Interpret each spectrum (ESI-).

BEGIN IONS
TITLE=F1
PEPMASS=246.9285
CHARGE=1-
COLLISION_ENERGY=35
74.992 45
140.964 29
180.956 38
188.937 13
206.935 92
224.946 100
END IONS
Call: Likely inorganic or metal-containing ion. RT = 19.7 min

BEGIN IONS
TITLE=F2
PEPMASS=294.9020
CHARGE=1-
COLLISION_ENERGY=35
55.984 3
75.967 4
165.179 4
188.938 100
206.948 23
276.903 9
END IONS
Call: Likely inorganic or metal-containing ion. RT = 19.9 min

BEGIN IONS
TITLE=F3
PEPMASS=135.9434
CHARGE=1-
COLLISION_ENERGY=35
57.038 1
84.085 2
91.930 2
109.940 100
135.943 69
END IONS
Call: Likely inorganic or metal-containing ion. RT = 19.4 min

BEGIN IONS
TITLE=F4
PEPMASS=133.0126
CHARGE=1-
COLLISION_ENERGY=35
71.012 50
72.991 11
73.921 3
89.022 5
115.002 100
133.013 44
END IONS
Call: Losses from the precursor: H2O to 115.002, C2H4O2 to 72.991. Formula: undetermined. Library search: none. RT = 19.5 min

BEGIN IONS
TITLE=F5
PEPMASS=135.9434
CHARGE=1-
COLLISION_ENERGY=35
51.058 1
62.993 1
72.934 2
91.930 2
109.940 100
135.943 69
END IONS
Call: Likely inorganic or metal-containing ion. RT = 20.2 min

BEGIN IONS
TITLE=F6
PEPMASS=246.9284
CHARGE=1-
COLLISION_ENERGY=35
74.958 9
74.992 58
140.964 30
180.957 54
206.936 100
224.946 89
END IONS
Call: Likely inorganic or metal-containing ion. RT = 20.5 min

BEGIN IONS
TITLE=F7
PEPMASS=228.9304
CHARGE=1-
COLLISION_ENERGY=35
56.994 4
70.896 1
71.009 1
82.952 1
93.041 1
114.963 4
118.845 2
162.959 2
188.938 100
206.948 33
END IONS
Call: Likely inorganic or metal-containing ion. RT = 19.2 min

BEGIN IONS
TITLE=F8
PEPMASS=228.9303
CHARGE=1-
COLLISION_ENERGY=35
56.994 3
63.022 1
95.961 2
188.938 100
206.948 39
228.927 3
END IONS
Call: Likely inorganic or metal-containing ion. RT = 20.5 min

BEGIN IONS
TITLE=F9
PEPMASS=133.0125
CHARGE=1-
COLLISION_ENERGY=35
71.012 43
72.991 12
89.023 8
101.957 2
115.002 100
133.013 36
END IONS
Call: Losses from the precursor: H2O to 115.002, C2H4O2 to 72.991. Formula: undetermined. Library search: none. RT = 20.8 min

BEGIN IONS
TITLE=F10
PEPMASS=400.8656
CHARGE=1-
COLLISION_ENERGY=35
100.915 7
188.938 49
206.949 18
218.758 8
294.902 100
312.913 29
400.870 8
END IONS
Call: Likely inorganic or metal-containing ion. RT = 18.1 min

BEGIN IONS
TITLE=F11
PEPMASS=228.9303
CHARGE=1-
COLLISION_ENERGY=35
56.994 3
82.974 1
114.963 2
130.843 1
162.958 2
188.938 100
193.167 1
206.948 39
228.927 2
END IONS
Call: Likely inorganic or metal-containing ion. RT = 19.6 min

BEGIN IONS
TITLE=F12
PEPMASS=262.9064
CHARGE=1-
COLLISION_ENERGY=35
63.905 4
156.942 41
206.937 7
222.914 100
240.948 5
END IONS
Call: Likely inorganic or metal-containing ion. RT = 18.9 min

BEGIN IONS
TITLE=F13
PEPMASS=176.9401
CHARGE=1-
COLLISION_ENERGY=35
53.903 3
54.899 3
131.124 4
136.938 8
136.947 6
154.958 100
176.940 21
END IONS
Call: Likely inorganic or metal-containing ion. RT = 19.4 min

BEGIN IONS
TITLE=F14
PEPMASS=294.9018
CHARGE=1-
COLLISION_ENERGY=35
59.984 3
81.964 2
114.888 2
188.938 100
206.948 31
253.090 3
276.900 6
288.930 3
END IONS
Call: Likely inorganic or metal-containing ion. RT = 18.9 min

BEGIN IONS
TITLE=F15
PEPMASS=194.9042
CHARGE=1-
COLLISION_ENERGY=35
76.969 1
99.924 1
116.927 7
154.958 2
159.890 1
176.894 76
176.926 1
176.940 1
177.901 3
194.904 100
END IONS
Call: Likely inorganic or metal-containing ion. RT = 18.3 min

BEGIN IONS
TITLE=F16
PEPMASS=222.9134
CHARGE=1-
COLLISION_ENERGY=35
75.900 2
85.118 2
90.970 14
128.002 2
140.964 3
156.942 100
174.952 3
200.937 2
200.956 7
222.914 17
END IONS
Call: Likely inorganic or metal-containing ion. RT = 18.2 min

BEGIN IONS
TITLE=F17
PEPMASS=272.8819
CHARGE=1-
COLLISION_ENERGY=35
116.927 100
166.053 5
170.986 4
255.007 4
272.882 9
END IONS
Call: Likely inorganic or metal-containing ion. RT = 18.2 min

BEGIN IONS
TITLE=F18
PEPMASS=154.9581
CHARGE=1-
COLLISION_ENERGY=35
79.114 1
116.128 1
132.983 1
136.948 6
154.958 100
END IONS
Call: Likely inorganic or metal-containing ion. RT = 21.0 min

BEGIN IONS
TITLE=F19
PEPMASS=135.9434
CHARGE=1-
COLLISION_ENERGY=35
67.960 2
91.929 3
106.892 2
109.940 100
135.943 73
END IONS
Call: Likely inorganic or metal-containing ion. RT = 18.6 min

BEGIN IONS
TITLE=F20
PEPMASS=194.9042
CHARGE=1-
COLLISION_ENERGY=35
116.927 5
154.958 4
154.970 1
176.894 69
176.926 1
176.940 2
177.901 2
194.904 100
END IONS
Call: Likely inorganic or metal-containing ion. RT = 20.3 min

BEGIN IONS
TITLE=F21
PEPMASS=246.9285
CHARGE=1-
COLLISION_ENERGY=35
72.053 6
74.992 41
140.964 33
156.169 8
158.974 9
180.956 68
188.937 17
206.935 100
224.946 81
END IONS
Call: Likely inorganic or metal-containing ion. RT = 19.3 min

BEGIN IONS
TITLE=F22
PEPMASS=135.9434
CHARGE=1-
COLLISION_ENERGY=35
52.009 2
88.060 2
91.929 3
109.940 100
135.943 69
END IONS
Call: Likely inorganic or metal-containing ion. RT = 21.0 min

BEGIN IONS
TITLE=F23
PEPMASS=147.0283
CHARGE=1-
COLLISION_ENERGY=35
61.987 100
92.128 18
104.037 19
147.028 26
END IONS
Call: The ion is C5H7O5-. A better scan would help confirm this. Much of the strong signal is not assigned to this ion. The spectrum may be mixed. RT = 19.0 min

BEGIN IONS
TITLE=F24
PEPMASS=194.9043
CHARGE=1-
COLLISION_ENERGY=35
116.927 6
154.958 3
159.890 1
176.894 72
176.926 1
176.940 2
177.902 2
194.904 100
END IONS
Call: Likely inorganic or metal-containing ion. RT = 19.1 min

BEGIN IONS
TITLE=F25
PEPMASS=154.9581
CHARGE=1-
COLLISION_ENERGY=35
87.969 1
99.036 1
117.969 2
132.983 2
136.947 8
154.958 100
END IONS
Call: Likely inorganic or metal-containing ion. RT = 19.2 min

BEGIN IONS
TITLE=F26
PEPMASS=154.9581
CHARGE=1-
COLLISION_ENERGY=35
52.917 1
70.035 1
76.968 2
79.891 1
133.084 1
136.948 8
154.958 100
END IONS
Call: Likely inorganic or metal-containing ion. RT = 20.6 min

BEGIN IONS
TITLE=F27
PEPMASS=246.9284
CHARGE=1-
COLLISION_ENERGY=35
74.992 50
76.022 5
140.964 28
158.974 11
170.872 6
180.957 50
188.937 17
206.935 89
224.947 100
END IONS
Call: Likely inorganic or metal-containing ion. RT = 18.3 min

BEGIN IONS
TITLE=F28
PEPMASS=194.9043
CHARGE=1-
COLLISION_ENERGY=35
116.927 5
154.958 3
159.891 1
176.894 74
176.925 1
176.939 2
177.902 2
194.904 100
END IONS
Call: Likely inorganic or metal-containing ion. RT = 19.5 min

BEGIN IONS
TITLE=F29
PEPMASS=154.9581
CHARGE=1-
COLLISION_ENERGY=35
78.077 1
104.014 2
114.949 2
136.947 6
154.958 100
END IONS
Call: Likely inorganic or metal-containing ion. The spectrum may be mixed. RT = 18.4 min

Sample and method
Organism: Homo sapiens
Acquired on: Thermo Q Exactive Orbitrap
Preparation in this study: Cells rinsed in ice-cold ammonium acetate, extracted with 80% methanol, dried, resuspended in water/acetonitrile; ZIC-pHILIC HILIC column, Q-Exactive, polarity switching, MS1 resolution 70,000.
Time: day 3
Treatment: IL-2 and IL-15 stimulation
Material: primary NK cells from blood
Study: Primary human and mouse NK cell metabolomics
